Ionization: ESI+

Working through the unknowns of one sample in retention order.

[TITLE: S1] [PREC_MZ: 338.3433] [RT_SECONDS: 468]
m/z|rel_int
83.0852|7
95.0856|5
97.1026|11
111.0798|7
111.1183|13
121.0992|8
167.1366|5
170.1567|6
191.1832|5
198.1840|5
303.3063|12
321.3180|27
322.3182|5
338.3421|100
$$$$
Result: The ion is C22H44NO+.

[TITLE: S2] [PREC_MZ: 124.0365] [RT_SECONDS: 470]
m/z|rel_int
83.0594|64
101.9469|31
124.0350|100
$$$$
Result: Tentative composition C4H7NNaO2+. A better scan would help confirm this.

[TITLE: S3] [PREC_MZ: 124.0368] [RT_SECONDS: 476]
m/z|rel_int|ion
94.0264|11|C3H5NNaO+ (CH2O lost)
118.9688|7|
124.0356|100|C4H7NNaO2+ precursor
$$$$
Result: Tentative composition C4H7NNaO2+. A better scan would help confirm this. (p = 0.72)

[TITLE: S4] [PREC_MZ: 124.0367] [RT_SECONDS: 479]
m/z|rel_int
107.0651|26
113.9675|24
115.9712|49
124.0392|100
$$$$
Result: Tentative composition C4H7NNaO2+. A better scan would help confirm this.

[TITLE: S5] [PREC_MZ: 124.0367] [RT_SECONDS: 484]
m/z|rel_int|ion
83.0591|88|
84.0442|100|C4H6NO+ (HNaO lost)
$$$$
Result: Tentative composition C4H7NNaO2+. A better scan would help confirm this. (p = 0.65)

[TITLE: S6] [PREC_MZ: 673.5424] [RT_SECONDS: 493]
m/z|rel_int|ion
181.1238|8|
199.1482|10|C15H19+
227.1473|7|
263.2350|8|C18H31O+
283.2636|9|C18H35O2+
309.2550|19|
337.2558|19|C17H37O6+
338.2572|10|
355.2629|100|C24H35O2+
356.2703|23|C24H36O2+•
357.2805|28|C24H37O2+
373.2745|16|C24H37O3+
374.2683|7|
637.5173|7|C42H69O4+ (2 H2O lost)
$$$$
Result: [M+H]+ of C42H72O6; a weak lead is CCCCCCCCC=CCCCCCCCC(=O)OC1CCC2(C)C(C1)CC(O)C1C2CC(O)C2(C)C(C(C)CCC(=O)O)CCC12 or something close to it. Likely class: Steroids and steroid derivatives. (p = 0.65).
Possible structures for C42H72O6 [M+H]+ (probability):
- 19% CCCCCCCCC=CCCCCCCCC(=O)OC1CCC2(C)C(C1)CC(O)C1C2CC(O)C2(C)C(C(C)CCC(=O)O)CCC12
- 81% something else

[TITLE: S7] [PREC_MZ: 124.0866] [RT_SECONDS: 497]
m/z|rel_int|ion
80.0494|5|C5H6N+ (CH4N2 lost)
84.0564|7|C3H6N3+ (C3H4 lost)
124.0864|100|C6H10N3+ precursor
$$$$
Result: Ion C6H10N3+, likely [M+H]+ of C6H9N3; structure open. A better scan would help confirm this. (p = 0.89)

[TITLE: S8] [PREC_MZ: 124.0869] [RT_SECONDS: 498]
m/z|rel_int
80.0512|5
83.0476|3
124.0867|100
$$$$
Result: The ion is C6H10N3+. A better scan would help confirm this.

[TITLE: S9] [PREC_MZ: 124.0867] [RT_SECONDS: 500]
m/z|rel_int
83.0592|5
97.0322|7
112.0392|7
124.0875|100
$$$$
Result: Tentative composition C6H10N3+.

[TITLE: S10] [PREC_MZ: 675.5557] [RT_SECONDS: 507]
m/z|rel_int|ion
121.0975|3|
149.1323|4|
163.1488|5|C12H19+
247.1705|4|
265.2561|8|
275.2003|3|
283.2637|25|C18H35O2+
284.2670|4|
311.2761|3|
339.2681|12|C24H35O+
357.2795|100|C24H37O2+
358.2816|28|
359.2861|3|
375.2970|3|
$$$$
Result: Ion C42H75O6+, likely [M+H]+ of C42H74O6; structure open. Likely class: Steroids and steroid derivatives. (p = 0.89).
Possible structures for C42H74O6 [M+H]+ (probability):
- 8% CCCCCCC(O)CCCCCCCCCCC(=O)OC1CCC2(C)C(CCC3C2CC(O)C2(C)C(C(C)CCC(=O)O)CCC32)C1 (in silico)
- 6% CCCCCCC(O)CCCCCCCCCCC(=O)OC1CCC2(C)C(C1)CC(O)C1C2CCC2(C)C(C(C)CCC(=O)O)CCC12 (in silico)
- 86% something else

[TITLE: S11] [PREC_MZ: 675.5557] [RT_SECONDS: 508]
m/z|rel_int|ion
147.1147|3|
149.1321|2|
195.1377|3|
215.1798|3|
265.2547|3|
275.2012|3|
283.2640|24|C18H35O2+
284.2665|3|
339.2697|9|C24H35O+
340.2722|3|
357.2798|100|C24H37O2+
358.2818|20|
359.2842|3|
375.2898|3|
$$$$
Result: Ion C42H75O6+, likely [M+H]+ of C42H74O6; structure open. Likely class: Steroids and steroid derivatives. (p = 0.89).
Possible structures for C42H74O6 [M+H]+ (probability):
- 8% CCCCCCC(O)CCCCCCCCCCC(=O)OC1CCC2(C)C(CCC3C2CC(O)C2(C)C(C(C)CCC(=O)O)CCC32)C1 (in silico)
- 6% CCCCCCC(O)CCCCCCCCCCC(=O)OC1CCC2(C)C(C1)CC(O)C1C2CCC2(C)C(C(C)CCC(=O)O)CCC12 (in silico)
- 86% something else

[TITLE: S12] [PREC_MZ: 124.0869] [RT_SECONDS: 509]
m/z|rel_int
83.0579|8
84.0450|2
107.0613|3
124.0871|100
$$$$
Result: The ion is C6H10N3+. A better scan would help confirm this.

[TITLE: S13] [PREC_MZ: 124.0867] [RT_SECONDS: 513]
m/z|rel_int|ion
83.0592|3|C4H7N2+ (C2H3N lost)
95.0870|2|
124.0864|100|C6H10N3+ precursor
$$$$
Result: The ion is C6H10N3+. A better scan would help confirm this. (p = 0.98)

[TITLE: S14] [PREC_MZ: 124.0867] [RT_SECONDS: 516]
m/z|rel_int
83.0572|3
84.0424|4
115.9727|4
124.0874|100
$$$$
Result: Tentative composition C6H10N3+.

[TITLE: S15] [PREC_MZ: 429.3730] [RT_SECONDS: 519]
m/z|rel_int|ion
83.0861|3|C6H11+
163.1120|7|C11H15O+
165.0919|35|C10H13O2+
166.0951|3|
175.1103|3|
177.0895|5|
191.1097|4|
205.1241|5|
219.1417|4|
233.1569|3|
303.2317|3|C20H31O2+
331.2682|2|
427.3586|2|
429.3736|100|C29H49O2+ precursor
$$$$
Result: The ion is C29H49O2+. A better scan would help confirm this. (p = 0.95)

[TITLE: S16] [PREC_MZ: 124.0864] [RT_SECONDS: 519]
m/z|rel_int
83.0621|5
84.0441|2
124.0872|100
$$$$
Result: The ion is C6H10N3+. A better scan would help confirm this.

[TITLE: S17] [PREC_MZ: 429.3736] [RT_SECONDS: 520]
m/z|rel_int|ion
125.0314|4|
135.0808|5|C9H11O+
163.1138|15|
163.1822|4|
165.0900|66|C10H13O2+
166.0955|10|
175.1109|4|C12H15O+
201.1299|5|
205.1254|7|
219.1421|6|
223.1406|4|
247.1717|5|
345.2794|8|C23H37O2+ (C6H12 lost)
429.3736|100|C29H49O2+ precursor
$$$$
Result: Tentative composition C29H49O2+. (p = 0.82)

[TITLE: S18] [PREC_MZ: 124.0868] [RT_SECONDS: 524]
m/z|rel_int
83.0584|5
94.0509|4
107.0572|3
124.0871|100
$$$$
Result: The ion is C6H10N3+. A better scan would help confirm this.

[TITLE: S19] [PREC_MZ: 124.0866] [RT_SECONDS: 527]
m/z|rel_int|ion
80.0379|2|C4H4N2+•
83.0592|4|C4H7N2+ (C2H3N lost)
124.0868|100|C6H10N3+ precursor
$$$$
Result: The ion is C6H10N3+. A better scan would help confirm this. (p = 0.95)

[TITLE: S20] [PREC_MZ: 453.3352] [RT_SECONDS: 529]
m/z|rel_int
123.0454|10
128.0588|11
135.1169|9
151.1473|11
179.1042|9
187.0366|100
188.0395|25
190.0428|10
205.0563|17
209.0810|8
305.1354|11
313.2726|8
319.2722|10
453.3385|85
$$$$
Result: Fragments with one fitting formula: 151.1473 C11H19+, 135.1169 C10H15+.

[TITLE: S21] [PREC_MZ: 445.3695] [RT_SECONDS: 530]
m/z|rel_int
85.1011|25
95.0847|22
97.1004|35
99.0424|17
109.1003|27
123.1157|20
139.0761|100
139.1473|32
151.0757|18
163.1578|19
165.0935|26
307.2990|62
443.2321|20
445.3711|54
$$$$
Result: Tentative formulas, best first: C29H49O3+ (66% of fragment height). Under C29H49O3+: peaks explained: 307.2990 C21H39O+, 151.0757 C9H11O2+, 139.1473 C10H19+, 139.0761 C8H11O2+, 123.1157 C9H15+, 109.1003 C8H13+, 97.1004 C7H13+, 95.0847 C7H11+, 85.1011 C6H13+.

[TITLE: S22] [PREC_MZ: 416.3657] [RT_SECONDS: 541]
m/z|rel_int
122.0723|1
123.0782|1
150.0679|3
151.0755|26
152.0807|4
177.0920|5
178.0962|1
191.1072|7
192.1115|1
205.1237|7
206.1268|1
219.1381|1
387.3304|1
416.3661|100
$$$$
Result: Tentative formulas, best first: C24H51NO2P+ (69% of fragment height).

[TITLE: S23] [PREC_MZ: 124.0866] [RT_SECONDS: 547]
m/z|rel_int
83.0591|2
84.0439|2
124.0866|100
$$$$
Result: The ion is C6H10N3+. A better scan would help confirm this.

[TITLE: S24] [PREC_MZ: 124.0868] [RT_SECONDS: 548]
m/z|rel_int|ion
83.0607|5|C4H7N2+ (C2H3N lost)
84.0630|1|
124.0868|100|C6H10N3+ precursor
$$$$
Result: The ion is C6H10N3+. A better scan would help confirm this. (p = 0.98)

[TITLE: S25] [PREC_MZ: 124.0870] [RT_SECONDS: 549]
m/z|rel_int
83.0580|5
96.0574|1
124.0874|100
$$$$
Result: The ion is C6H10N3+. A better scan would help confirm this.

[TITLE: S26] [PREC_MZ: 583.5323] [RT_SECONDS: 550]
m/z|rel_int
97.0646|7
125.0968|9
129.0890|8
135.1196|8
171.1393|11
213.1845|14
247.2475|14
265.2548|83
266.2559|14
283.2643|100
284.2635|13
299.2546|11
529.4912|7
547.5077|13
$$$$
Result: Tentative composition C36H71O5+. This ion alone may not settle the call.

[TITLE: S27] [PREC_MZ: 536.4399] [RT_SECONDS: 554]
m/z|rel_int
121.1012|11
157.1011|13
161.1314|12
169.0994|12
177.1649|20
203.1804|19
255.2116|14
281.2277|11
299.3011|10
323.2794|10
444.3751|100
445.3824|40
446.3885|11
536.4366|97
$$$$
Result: Fragments with one fitting formula: 157.1011 C12H13+, 121.1012 C9H13+.

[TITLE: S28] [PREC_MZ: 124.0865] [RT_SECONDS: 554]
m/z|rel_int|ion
83.0606|8|C4H7N2+ (C2H3N lost)
109.0624|4|C5H7N3+•
124.0866|100|C6H10N3+ precursor
$$$$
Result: The ion is C6H10N3+. A better scan would help confirm this. (p = 0.98)

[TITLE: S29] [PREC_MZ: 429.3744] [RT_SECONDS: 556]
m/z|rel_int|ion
121.1014|3|C9H13+
163.1127|5|C11H15O+
165.0911|60|C10H13O2+
177.0943|7|
191.1086|4|
192.1136|3|
205.1245|6|
219.1402|11|
261.1824|3|
289.2129|3|
303.2309|4|C20H31O2+
373.3131|3|
411.3686|3|
429.3724|100|C29H49O2+ precursor
$$$$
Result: The ion is C29H49O2+. A better scan would help confirm this. (p = 0.94)
